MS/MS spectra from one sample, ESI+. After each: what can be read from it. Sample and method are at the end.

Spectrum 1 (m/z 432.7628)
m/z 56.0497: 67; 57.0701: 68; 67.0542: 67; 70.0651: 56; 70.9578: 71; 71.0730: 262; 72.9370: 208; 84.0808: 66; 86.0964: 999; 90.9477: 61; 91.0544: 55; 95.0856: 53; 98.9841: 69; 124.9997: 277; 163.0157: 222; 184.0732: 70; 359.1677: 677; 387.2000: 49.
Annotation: Small ions: 95.0856 C7H11+, 91.0544 C7H7+, 86.0964 C5H12N+, 84.0808 C5H10N+, 70.0651 C4H8N+, 67.0542 C5H7+, 57.0701 C4H9+, 56.0497 C3H6N+. Formula: undetermined. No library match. RT 5.9 min.

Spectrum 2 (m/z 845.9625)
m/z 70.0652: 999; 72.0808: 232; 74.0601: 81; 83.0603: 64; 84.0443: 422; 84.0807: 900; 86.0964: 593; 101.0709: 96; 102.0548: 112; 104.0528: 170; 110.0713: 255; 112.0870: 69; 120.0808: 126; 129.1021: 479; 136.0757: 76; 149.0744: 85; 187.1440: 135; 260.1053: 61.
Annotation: Small ions: 136.0757 C8H10NO+, 129.1021 C6H13N2O+, 120.0808 C8H10N+, 112.0870 C5H10N3+, 110.0713 C5H8N3+, 102.0548 C4H8NO2+, 101.0709 C4H9N2O+, 86.0964 C5H12N+, 84.0807 C5H10N+, 84.0443 C4H6NO+, 83.0603 C4H7N2+, 74.0601 C3H8NO+, 72.0808 C4H10N+, 70.0652 C4H8N+. Often a marker: 110.0713 (histidine immonium), 86.0964 (leucine or isoleucine immonium), 84.0807 (lysine or pipecolate immonium); isomers are possible. Formula: undetermined. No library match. RT 6.4 min.

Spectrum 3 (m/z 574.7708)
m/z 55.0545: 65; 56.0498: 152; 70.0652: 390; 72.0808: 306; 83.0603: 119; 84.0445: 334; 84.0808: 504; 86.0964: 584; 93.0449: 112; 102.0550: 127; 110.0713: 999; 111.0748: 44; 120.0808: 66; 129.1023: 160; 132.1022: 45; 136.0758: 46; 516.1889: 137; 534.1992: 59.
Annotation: Small ions: 129.1023 C6H13N2O+, 120.0808 C8H10N+, 110.0713 C5H8N3+, 102.0550 C4H8NO2+, 93.0449 C5H5N2+, 86.0964 C5H12N+, 84.0808 C5H10N+, 84.0445 C4H6NO+, 83.0603 C4H7N2+, 72.0808 C4H10N+, 70.0652 C4H8N+, 56.0498 C3H6N+, 55.0545 C4H7+. Often a marker: 110.0713 (histidine immonium), 86.0964 (leucine or isoleucine immonium), 84.0808 (lysine or pipecolate immonium); isomers are possible. Formula: undetermined. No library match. RT 6.1 min.

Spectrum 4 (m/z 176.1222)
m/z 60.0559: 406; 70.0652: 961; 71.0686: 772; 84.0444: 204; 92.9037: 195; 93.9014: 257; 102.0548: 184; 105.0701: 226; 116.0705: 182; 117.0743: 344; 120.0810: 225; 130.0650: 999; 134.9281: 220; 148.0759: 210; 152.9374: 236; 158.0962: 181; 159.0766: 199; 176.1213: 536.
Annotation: Ion formula C6H15N4O2+; adduct and structure open. The selected precursor is its M+1 isotope peak. RT 5.8 min.

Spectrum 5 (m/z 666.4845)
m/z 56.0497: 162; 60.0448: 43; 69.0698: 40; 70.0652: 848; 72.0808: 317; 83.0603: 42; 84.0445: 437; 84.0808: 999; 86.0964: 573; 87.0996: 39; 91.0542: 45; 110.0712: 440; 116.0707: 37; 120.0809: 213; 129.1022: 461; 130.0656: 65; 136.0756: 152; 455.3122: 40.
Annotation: Small ions: 136.0756 C8H10NO+, 130.0656 C9H8N+, 129.1022 C6H13N2O+, 120.0809 C8H10N+, 110.0712 C5H8N3+, 86.0964 C5H12N+, 84.0808 C5H10N+, 84.0445 C4H6NO+, 72.0808 C4H10N+, 70.0652 C4H8N+, 56.0497 C3H6N+. Often a marker: 136.0756 (tyrosine immonium), 120.0809 (phenylalanine immonium), 110.0712 (histidine immonium); isomers are possible. Formula: undetermined. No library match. RT 6.1 min.

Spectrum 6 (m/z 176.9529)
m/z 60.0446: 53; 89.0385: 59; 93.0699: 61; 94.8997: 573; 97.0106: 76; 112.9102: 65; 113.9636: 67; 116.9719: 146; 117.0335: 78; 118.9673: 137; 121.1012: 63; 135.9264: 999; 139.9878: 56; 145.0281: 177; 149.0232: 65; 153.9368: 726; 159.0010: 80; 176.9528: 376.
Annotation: Formula: undetermined. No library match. RT 5.9 min.

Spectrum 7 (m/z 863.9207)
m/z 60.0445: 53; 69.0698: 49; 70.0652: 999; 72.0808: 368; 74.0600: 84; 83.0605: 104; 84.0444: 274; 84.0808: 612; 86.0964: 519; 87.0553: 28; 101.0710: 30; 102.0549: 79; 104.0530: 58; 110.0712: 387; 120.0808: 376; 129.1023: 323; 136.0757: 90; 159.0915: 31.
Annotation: Small ions: 136.0757 C8H10NO+, 129.1023 C6H13N2O+, 120.0808 C8H10N+, 110.0712 C5H8N3+, 102.0549 C4H8NO2+, 86.0964 C5H12N+, 84.0808 C5H10N+, 84.0444 C4H6NO+, 83.0605 C4H7N2+, 74.0600 C3H8NO+, 72.0808 C4H10N+, 70.0652 C4H8N+, 60.0445 C2H6NO+. Often a marker: 120.0808 (phenylalanine immonium), 110.0712 (histidine immonium), 86.0964 (leucine or isoleucine immonium); isomers are possible. Formula: undetermined. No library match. RT 6.1 min.

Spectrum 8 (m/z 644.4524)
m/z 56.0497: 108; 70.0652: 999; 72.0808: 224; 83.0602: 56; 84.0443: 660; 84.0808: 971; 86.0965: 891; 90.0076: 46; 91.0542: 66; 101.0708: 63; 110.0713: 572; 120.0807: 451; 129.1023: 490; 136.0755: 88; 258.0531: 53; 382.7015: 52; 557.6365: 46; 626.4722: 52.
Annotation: Small ions: 136.0755 C8H10NO+, 129.1023 C6H13N2O+, 120.0807 C8H10N+, 110.0713 C5H8N3+, 101.0708 C4H9N2O+, 91.0542 C7H7+, 86.0965 C5H12N+, 84.0808 C5H10N+, 84.0443 C4H6NO+, 83.0602 C4H7N2+, 72.0808 C4H10N+, 70.0652 C4H8N+, 56.0497 C3H6N+. Often a marker: 120.0807 (phenylalanine immonium), 110.0713 (histidine immonium), 86.0965 (leucine or isoleucine immonium); isomers are possible. Formula: undetermined. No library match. RT 6.1 min.

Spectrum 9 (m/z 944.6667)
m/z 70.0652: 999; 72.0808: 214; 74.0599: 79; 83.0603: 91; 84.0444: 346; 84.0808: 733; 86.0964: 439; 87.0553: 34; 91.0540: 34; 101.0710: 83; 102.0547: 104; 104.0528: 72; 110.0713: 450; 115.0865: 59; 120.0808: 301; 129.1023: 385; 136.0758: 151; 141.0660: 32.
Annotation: Small ions: 136.0758 C8H10NO+, 129.1023 C6H13N2O+, 120.0808 C8H10N+, 115.0865 C5H11N2O+, 110.0713 C5H8N3+, 102.0547 C4H8NO2+, 101.0710 C4H9N2O+, 86.0964 C5H12N+, 84.0808 C5H10N+, 84.0444 C4H6NO+, 83.0603 C4H7N2+, 74.0599 C3H8NO+, 72.0808 C4H10N+, 70.0652 C4H8N+. Often a marker: 136.0758 (tyrosine immonium), 120.0808 (phenylalanine immonium), 110.0713 (histidine immonium); isomers are possible. Formula: undetermined. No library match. RT 6.1 min.

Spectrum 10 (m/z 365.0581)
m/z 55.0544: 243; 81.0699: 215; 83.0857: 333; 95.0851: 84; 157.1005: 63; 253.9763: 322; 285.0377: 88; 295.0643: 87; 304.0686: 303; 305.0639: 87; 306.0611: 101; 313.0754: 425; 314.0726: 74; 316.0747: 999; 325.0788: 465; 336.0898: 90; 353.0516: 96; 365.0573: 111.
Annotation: Small ions: 95.0851 C7H11+, 83.0857 C6H11+, 81.0699 C6H9+, 55.0544 C4H7+. Formula: undetermined. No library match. RT 5.9 min.

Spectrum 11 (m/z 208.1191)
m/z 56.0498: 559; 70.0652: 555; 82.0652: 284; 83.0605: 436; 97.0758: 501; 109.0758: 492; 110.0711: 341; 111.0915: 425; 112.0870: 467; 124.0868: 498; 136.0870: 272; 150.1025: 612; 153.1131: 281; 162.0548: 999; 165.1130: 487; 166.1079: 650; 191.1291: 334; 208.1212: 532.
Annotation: Ion formula C9H14N5O+; adduct and structure open. This ion alone may not settle the call. (p = 0.90). RT 5.3 min.
Annotated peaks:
- m/z 56.0498 C3H6N+
- m/z 70.0652 C4H8N+
- m/z 82.0652 C5H8N+
- m/z 83.0605 C4H7N2+
- m/z 97.0758 C5H9N2+
- m/z 109.0758 C6H9N2+ loss of C3H5N3O
- m/z 110.0711 C5H8N3+ loss of C4H6N2O
- m/z 111.0915 C6H11N2+ loss of C3H3N3O
- m/z 112.0870 C5H10N3+ loss of C4H4N2O
- m/z 124.0868 C6H10N3+ loss of C3H4N2O
- m/z 136.0870 C7H10N3+ loss of C2H4N2O
- m/z 150.1025 C8H12N3+ loss of CH2N2O
- m/z 153.1131 C7H13N4+ loss of C2HNO
- m/z 165.1130 C8H13N4+ loss of HNCO
- m/z 166.1079 C7H12N5+ loss of C2H2O
- m/z 208.1212 C9H14N5O+ (precursor)

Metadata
Species: Mus musculus
Acquired on: Q Exactive
This injection: setting: 5 cm from anus; material: large intestine tissue; time: 89 days post infection; treatment: Trypanosoma cruzi infection; method: reverse phase C8, positive ESI, Q Exactive Plus, ddMS2; health: Chagas disease
Title: Mice GIMap Large-Intestine Positive
Accession: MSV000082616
